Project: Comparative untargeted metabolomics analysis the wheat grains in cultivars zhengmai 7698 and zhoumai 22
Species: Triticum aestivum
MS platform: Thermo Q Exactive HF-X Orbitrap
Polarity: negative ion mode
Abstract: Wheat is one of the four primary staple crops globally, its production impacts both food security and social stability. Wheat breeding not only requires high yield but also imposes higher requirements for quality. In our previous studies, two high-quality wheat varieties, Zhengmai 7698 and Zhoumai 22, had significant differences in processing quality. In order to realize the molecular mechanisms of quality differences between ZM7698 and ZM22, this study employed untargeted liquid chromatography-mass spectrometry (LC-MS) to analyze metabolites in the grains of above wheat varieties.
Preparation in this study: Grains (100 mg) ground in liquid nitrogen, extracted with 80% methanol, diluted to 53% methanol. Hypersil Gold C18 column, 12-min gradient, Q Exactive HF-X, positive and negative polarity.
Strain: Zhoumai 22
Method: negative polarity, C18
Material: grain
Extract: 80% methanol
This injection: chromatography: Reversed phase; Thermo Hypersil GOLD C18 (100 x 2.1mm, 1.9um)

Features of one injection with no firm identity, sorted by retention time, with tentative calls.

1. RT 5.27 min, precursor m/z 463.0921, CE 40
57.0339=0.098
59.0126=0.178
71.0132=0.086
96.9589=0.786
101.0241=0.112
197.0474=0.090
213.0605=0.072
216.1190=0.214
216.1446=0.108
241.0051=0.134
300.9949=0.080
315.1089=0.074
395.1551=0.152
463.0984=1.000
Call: No formula scored well. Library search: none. The spectrum may be mixed.

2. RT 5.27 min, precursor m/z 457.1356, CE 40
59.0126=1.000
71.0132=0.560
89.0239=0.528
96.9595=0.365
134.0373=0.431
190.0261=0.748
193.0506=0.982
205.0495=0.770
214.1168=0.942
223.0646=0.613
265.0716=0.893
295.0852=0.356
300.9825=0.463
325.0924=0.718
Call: Ion formula probably C20H25O12-. This ion alone may not settle the call.

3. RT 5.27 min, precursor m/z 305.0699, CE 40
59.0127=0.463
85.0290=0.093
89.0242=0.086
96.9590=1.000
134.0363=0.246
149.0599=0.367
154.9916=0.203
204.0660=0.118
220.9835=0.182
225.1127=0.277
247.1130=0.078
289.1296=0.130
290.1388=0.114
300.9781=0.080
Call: No formula scored well. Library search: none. The spectrum may be mixed.
